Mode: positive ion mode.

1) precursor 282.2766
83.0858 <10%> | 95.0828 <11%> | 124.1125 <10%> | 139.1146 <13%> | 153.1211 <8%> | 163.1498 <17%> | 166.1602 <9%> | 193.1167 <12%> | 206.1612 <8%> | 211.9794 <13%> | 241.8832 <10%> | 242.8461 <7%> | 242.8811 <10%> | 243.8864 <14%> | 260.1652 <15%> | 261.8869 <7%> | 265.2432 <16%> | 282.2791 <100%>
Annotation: Tentative composition C18H36NO+. This scan alone may not settle the call. Some main peaks are unassigned, so the spectrum may be mixed. It comes off at 10.4 min.

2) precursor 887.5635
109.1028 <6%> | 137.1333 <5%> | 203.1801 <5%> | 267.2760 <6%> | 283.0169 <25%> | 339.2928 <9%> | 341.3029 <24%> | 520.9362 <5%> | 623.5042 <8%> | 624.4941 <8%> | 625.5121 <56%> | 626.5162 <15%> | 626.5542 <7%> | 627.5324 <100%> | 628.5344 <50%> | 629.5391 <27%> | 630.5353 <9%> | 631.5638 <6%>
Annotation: Likely formula C47H83O13P ([M+H]+, ion C47H84O13P+). (p = 0.72). It comes off at 10.1 min.
Peak assignments: 203.1801 C15H23+ | 341.3029 C21H41O3+ | 627.5324 C41H71O4+ | 631.5638 C41H75O4+

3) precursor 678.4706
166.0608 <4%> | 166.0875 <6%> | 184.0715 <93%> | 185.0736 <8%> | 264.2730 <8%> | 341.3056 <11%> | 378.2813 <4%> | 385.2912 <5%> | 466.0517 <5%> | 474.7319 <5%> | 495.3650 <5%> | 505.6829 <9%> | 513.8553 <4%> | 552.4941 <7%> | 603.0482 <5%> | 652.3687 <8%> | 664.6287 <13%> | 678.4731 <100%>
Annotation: Tentative composition C35H69NO9P+. Class: Glycerophospholipids. (p = 0.59). It comes off at 10.3 min.
Peak assignments: 184.0715 C5H15NO4P+ | 341.3056 C21H41O3+ | 378.2813 C19H40NO6+ | 385.2912 C22H41O5+ | 495.3650 C29H51O6+ | 552.4941 C34H66NO4+ | 678.4731 precursor

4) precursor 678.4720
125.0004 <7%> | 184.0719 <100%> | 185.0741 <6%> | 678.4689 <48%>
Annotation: Likely formula C35H68NO9P ([M+H]+, ion C35H69NO9P+). Class: Glycerophospholipids. (p = 0.78). It comes off at 10.5 min.
Peak assignments: 125.0004 C2H6O4P+ | 184.0719 C5H15NO4P+ | 678.4689 precursor

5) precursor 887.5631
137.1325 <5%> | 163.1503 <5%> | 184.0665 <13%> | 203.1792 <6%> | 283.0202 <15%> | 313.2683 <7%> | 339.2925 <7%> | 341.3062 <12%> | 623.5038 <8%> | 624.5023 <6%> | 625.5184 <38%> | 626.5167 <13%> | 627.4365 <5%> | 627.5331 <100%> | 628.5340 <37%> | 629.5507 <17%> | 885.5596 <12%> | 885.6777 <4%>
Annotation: Probably PI 38:4, C47H83O13P, as [M+H]+. (p = 0.87). It comes off at 10.2 min.
Peak assignments: 137.1325 C10H17+ | 203.1792 C15H23+ | 283.0202 C8H12O9P+ | 341.3062 C21H41O3+ | 627.4365 C35H64O7P+ | 627.5331 C41H71O4+ | 629.5507 C41H73O4+

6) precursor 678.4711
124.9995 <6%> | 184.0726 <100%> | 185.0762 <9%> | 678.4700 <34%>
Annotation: Likely formula C35H68NO9P ([M+H]+, ion C35H69NO9P+). Class: Glycerophospholipids. (p = 0.78). It comes off at 10.5 min.
Peak assignments: 124.9995 C2H6O4P+ | 184.0726 C5H15NO4P+ | 678.4700 precursor

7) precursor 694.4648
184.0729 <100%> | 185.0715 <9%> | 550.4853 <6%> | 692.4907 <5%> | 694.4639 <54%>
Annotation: Probably PC 27:1;O2, C35H68NO10P, as [M+H]+. (p = 0.75). It comes off at 10.3 min.
Peak assignments: 184.0729 C5H15NO4P+ | 694.4639 precursor

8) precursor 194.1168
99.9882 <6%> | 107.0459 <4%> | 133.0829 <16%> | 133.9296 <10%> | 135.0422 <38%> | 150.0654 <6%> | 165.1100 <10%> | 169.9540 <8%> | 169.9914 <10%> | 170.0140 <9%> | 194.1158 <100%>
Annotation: Composition C11H16NO2+; not identified further. This scan alone may not settle the call. It comes off at 10.0 min.

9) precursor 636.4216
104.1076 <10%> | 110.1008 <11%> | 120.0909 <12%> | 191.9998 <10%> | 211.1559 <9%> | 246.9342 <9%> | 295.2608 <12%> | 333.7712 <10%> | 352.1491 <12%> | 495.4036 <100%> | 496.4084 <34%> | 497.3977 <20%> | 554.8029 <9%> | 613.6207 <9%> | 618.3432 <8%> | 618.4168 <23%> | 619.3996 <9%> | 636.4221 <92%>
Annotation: Tentative composition C32H63NO9P+. Class: Glycerophospholipids. (p = 0.80). It comes off at 10.5 min.
Peak assignments: 104.1076 C5H14NO+ | 295.2608 C19H35O2+ | 352.1491 C14H27NO7P+ | 495.4036 C30H55O5+ | 636.4221 precursor

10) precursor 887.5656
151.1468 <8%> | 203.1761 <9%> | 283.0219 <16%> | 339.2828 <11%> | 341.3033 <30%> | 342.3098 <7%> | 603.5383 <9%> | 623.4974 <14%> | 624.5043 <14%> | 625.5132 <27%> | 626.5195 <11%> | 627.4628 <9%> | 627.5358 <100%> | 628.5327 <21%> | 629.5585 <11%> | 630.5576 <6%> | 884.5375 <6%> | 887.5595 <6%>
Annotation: Likely formula C47H83O13P ([M+H]+, ion C47H84O13P+). (p = 0.78). It comes off at 10.2 min.
Peak assignments: 151.1468 C11H19+ | 341.3033 C21H41O3+ | 627.5358 C41H71O4+ | 887.5595 precursor

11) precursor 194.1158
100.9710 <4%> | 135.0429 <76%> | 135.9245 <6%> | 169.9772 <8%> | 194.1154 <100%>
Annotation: Tentative composition C11H16NO2+. This scan alone may not settle the call. (p = 0.84). It comes off at 10.0 min.
Peak assignments: 135.0429 C8H7O2+ | 194.1154 precursor

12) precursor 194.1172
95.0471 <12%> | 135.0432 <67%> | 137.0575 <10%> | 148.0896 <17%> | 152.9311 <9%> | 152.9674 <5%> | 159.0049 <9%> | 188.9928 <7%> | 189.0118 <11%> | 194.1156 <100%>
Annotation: Composition C11H16NO2+; not identified further. It comes off at 9.9 min.

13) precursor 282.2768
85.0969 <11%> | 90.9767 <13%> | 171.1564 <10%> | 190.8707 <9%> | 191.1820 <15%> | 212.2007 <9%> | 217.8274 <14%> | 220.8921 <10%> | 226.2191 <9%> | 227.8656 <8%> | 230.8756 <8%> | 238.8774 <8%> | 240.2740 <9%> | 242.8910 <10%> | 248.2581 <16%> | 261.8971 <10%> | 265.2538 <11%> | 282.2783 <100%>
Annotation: Tentative composition C18H36NO+. This scan alone may not settle the call. It comes off at 10.4 min.

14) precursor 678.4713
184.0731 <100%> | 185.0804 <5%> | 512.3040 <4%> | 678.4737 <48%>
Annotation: Tentative composition C35H69NO9P+. Class: Glycerophospholipids. (p = 0.59). It comes off at 10.2 min.
Peak assignments: 184.0731 C5H15NO4P+ | 185.0804 C9H13O4+ | 678.4737 precursor

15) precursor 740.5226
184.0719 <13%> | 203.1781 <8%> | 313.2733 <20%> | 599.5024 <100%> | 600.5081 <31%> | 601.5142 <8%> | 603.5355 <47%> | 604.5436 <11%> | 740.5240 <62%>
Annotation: Composition C41H75NO8P+; not identified further. This scan alone may not settle the call. (p = 0.95). It comes off at 10.5 min.
Peak assignments: 184.0719 C5H15NO4P+ | 203.1781 C15H23+ | 313.2733 C19H37O3+ | 599.5024 C39H67O4+ | 603.5355 C39H71O4+ | 740.5240 precursor

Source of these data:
Source: Mus musculus
Acquired on: maXis
Health: autism spectrum disorder model
Study: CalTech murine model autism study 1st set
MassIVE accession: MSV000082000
